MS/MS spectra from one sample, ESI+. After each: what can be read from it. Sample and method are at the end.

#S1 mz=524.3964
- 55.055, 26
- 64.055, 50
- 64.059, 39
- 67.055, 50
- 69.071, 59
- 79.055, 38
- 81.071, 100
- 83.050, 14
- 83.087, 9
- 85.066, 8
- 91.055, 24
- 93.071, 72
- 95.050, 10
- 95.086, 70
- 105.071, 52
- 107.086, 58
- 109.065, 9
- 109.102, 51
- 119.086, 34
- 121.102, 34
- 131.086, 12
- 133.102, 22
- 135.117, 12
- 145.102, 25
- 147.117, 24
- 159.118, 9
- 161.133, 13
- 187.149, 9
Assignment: Low-mass fragments fit 161.133 C12H17+, 159.118 C12H15+, 147.117 C11H15+, 145.102 C11H13+, 135.117 C10H15+, 133.102 C10H13+, 131.086 C10H11+, 121.102 C9H13+, 119.086 C9H11+, 109.102 C8H13+, 109.065 C7H9O+, 107.086 C8H11+, 95.086 C7H11+, 93.071 C7H9+, 83.050 C5H7O+. RT = 7.0 min

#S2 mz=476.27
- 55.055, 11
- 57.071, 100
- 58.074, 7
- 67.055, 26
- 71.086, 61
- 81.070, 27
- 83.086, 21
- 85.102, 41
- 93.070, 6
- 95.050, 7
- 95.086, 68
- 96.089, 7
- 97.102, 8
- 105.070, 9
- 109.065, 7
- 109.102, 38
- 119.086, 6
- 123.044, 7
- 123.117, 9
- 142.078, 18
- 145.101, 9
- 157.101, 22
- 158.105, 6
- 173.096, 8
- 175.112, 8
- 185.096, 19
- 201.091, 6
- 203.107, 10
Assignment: Low-mass fragments fit 157.101 C12H13+, 145.101 C11H13+, 123.117 C9H15+, 123.044 C7H7O2+, 119.086 C9H11+, 109.102 C8H13+, 109.065 C7H9O+, 105.070 C8H9+, 97.102 C7H13+, 95.086 C7H11+, 95.050 C6H7O+, 93.070 C7H9+, 85.102 C6H13+, 83.086 C6H11+, 81.070 C6H9+, 71.086 C5H11+, 67.055 C5H7+. RT = 6.9 min

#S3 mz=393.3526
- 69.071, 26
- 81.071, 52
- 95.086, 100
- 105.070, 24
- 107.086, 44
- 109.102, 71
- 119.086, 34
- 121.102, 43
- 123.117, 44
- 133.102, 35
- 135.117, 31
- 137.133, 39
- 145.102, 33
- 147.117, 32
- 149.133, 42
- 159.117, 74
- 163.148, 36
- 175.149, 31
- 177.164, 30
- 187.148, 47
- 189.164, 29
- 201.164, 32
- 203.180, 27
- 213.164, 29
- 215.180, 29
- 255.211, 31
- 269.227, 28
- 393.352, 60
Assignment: Low-mass fragments fit 163.148 C12H19+, 159.117 C12H15+, 149.133 C11H17+, 147.117 C11H15+, 145.102 C11H13+, 137.133 C10H17+, 135.117 C10H15+, 133.102 C10H13+, 123.117 C9H15+, 121.102 C9H13+, 119.086 C9H11+, 109.102 C8H13+, 107.086 C8H11+, 105.070 C8H9+, 95.086 C7H11+, 81.071 C6H9+. RT = 7.0 min

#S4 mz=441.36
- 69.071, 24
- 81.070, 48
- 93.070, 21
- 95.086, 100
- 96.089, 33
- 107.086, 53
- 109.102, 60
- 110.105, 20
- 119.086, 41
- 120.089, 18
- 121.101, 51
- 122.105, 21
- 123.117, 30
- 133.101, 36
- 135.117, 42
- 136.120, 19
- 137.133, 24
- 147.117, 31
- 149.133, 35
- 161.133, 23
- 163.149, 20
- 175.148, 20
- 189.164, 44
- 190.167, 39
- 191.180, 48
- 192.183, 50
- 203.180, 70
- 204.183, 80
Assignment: Low-mass fragments fit 163.149 C12H19+, 161.133 C12H17+, 149.133 C11H17+, 147.117 C11H15+, 137.133 C10H17+, 135.117 C10H15+, 133.101 C10H13+, 123.117 C9H15+, 121.101 C9H13+, 119.086 C9H11+, 109.102 C8H13+, 107.086 C8H11+, 95.086 C7H11+, 93.070 C7H9+, 81.070 C6H9+. RT = 7.0 min

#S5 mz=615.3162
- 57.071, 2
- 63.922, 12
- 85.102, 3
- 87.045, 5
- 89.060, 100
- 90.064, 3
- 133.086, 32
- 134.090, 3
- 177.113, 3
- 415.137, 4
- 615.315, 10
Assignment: Low-mass fragments fit 133.086 C6H13O3+, 87.045 C4H7O2+. Possible markers: 133.086 (polyethylene glycol unit). RT = 7.0 min

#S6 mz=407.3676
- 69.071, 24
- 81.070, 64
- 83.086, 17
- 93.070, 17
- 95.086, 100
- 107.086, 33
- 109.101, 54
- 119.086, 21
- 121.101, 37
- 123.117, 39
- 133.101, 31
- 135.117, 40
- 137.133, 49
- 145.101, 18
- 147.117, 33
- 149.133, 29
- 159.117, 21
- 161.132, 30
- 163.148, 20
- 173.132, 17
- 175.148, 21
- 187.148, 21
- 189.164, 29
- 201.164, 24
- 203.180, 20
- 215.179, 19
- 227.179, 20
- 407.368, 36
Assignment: Low-mass fragments fit 173.132 C13H17+, 163.148 C12H19+, 161.132 C12H17+, 159.117 C12H15+, 149.133 C11H17+, 147.117 C11H15+, 145.101 C11H13+, 137.133 C10H17+, 135.117 C10H15+, 133.101 C10H13+, 123.117 C9H15+, 121.101 C9H13+, 119.086 C9H11+, 109.101 C8H13+, 107.086 C8H11+, 95.086 C7H11+, 93.070 C7H9+, 83.086 C6H11+, 81.070 C6H9+, 69.071 C5H9+. RT = 6.9 min

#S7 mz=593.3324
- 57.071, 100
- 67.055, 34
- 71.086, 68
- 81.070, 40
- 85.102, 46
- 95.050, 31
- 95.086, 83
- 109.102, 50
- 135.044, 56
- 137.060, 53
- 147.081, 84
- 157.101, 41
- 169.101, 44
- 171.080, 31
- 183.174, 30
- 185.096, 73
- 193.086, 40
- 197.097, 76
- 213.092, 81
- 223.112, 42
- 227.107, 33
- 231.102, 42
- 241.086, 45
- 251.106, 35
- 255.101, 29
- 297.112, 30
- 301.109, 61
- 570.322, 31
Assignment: Low-mass fragments fit 169.101 C13H13+, 157.101 C12H13+, 109.102 C8H13+, 95.086 C7H11+, 95.050 C6H7O+, 85.102 C6H13+, 81.070 C6H9+, 71.086 C5H11+. RT = 6.9 min

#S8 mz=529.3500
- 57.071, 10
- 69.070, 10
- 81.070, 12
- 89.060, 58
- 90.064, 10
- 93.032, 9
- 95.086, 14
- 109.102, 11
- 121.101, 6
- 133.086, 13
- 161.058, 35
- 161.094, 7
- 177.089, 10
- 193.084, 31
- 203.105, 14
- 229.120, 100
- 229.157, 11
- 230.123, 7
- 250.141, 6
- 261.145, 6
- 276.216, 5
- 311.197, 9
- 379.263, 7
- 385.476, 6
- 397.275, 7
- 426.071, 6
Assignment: Low-mass fragments fit 133.086 C6H13O3+, 121.101 C9H13+, 109.102 C8H13+, 95.086 C7H11+, 89.060 C4H9O2+, 81.070 C6H9+, 69.070 C5H9+. Possible markers: 89.060 (polyethylene glycol unit). RT = 7.1 min

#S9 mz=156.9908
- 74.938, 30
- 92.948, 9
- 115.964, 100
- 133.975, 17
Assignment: Likely inorganic or metal-containing ion. RT = 7.1 min

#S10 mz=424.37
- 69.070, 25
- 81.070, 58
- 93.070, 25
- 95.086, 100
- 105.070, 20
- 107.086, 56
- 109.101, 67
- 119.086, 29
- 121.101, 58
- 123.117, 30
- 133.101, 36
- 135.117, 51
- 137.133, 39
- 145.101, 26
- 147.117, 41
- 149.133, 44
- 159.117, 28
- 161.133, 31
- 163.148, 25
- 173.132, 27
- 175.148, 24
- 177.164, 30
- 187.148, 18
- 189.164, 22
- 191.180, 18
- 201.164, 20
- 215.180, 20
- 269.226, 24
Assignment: Low-mass fragments fit 173.132 C13H17+, 163.148 C12H19+, 161.133 C12H17+, 159.117 C12H15+, 149.133 C11H17+, 147.117 C11H15+, 145.101 C11H13+, 137.133 C10H17+, 135.117 C10H15+, 133.101 C10H13+, 123.117 C9H15+, 121.101 C9H13+, 119.086 C9H11+, 109.101 C8H13+, 107.086 C8H11+, 105.070 C8H9+, 95.086 C7H11+, 93.070 C7H9+, 81.070 C6H9+, 69.070 C5H9+. RT = 7.1 min

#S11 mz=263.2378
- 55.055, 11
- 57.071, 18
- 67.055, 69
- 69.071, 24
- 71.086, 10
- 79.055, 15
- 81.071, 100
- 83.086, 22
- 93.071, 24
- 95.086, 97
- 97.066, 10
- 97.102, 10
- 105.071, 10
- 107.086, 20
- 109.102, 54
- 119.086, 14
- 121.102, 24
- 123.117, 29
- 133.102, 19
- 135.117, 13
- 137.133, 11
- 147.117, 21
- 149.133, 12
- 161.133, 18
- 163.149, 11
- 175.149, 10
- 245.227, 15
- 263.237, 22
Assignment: Low-mass fragments fit 163.149 C12H19+, 161.133 C12H17+, 149.133 C11H17+, 147.117 C11H15+, 137.133 C10H17+, 135.117 C10H15+, 133.102 C10H13+, 123.117 C9H15+, 121.102 C9H13+, 119.086 C9H11+, 109.102 C8H13+, 107.086 C8H11+, 105.071 C8H9+, 93.071 C7H9+. RT = 7.0 min

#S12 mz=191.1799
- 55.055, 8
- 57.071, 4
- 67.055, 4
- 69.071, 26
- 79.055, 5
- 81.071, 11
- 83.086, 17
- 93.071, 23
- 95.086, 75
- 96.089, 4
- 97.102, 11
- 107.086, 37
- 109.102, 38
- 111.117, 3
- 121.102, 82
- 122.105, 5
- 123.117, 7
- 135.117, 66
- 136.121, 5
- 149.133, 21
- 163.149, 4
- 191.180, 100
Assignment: Low-mass fragments fit 149.133 C11H17+, 135.117 C10H15+, 123.117 C9H15+, 121.102 C9H13+, 109.102 C8H13+, 107.086 C8H11+, 97.102 C7H13+, 95.086 C7H11+, 93.071 C7H9+, 83.086 C6H11+, 79.055 C6H7+. RT = 7.0 min

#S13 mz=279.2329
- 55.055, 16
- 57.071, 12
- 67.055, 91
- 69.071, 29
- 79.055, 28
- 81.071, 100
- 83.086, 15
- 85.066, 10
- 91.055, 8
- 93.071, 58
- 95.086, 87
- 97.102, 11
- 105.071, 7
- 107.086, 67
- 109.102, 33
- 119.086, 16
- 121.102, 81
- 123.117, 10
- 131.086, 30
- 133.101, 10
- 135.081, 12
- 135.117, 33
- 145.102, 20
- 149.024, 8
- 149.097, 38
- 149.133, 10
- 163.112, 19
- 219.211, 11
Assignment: Low-mass fragments fit 163.112 C11H15O+, 149.133 C11H17+, 149.097 C10H13O+, 135.117 C10H15+, 133.101 C10H13+, 123.117 C9H15+, 121.102 C9H13+, 119.086 C9H11+, 109.102 C8H13+, 107.086 C8H11+, 105.071 C8H9+, 97.102 C7H13+, 91.055 C7H7+. RT = 7.0 min

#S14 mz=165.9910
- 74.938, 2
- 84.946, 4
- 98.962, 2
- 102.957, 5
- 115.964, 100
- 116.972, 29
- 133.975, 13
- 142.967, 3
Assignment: Likely inorganic or metal-containing ion. RT = 7.1 min

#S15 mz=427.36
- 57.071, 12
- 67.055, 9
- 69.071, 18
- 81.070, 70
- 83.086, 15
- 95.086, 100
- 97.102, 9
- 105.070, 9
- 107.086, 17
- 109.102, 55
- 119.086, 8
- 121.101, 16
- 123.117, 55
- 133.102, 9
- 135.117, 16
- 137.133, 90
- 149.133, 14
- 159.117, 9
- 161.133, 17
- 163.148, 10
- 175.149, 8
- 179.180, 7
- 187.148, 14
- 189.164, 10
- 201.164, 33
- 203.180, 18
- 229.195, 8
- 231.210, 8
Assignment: Low-mass fragments fit 163.148 C12H19+, 161.133 C12H17+, 159.117 C12H15+, 149.133 C11H17+, 137.133 C10H17+, 135.117 C10H15+, 133.102 C10H13+, 123.117 C9H15+, 121.101 C9H13+, 119.086 C9H11+, 109.102 C8H13+, 107.086 C8H11+, 105.070 C8H9+, 97.102 C7H13+, 95.086 C7H11+, 83.086 C6H11+, 81.070 C6H9+, 69.071 C5H9+. RT = 7.0 min

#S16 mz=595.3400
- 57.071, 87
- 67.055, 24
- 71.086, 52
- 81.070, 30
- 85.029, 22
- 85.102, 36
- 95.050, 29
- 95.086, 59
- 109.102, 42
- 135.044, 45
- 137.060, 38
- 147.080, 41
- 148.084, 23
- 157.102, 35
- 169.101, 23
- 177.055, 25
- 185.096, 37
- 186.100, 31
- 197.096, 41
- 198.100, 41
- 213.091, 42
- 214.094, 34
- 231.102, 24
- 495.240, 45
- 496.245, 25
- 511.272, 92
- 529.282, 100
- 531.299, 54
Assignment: Low-mass fragments fit 169.101 C13H13+, 157.102 C12H13+, 109.102 C8H13+, 95.086 C7H11+, 95.050 C6H7O+, 85.102 C6H13+, 85.029 C4H5O2+, 81.070 C6H9+, 67.055 C5H7+. RT = 6.9 min

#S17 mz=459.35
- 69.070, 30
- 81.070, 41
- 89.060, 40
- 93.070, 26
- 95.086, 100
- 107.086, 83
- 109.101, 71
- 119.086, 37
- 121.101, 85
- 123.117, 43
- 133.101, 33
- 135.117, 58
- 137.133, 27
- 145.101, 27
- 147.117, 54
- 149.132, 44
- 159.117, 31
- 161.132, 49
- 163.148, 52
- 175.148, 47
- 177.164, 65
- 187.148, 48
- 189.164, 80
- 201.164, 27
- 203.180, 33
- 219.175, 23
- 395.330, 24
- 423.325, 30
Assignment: Low-mass fragments fit 163.148 C12H19+, 161.132 C12H17+, 159.117 C12H15+, 149.132 C11H17+, 147.117 C11H15+, 145.101 C11H13+, 137.133 C10H17+, 135.117 C10H15+, 133.101 C10H13+, 123.117 C9H15+, 121.101 C9H13+, 119.086 C9H11+, 109.101 C8H13+, 107.086 C8H11+, 95.086 C7H11+, 93.070 C7H9+, 89.060 C4H9O2+, 81.070 C6H9+, 69.070 C5H9+. Possible markers: 89.060 (polyethylene glycol unit). RT = 7.1 min

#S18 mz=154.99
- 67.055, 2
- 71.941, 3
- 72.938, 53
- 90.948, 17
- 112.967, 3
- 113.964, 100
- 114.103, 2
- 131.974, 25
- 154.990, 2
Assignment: Likely inorganic or metal-containing ion. RT = 7.1 min

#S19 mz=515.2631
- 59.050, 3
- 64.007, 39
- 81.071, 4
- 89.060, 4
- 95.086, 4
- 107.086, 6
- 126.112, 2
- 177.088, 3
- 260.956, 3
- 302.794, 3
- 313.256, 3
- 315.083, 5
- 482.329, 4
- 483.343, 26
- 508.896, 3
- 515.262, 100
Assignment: Low-mass fragments fit 107.086 C8H11+, 89.060 C4H9O2+, 81.071 C6H9+. RT = 6.9 min

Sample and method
Organism or sample type: Euphorbiaceae
Instrument: Q-Exactive Plus
Study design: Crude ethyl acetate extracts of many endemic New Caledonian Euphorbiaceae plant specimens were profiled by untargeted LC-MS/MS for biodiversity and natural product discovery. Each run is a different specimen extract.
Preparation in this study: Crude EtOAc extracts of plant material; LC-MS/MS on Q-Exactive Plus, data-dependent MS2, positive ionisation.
Method: Q-Exactive Plus, ddMS2, positive mode
Extract: ethyl acetate
Setting: New Caledonia
Material: plant crude extract
Project: New Caledonian Euphorbiaceae part2
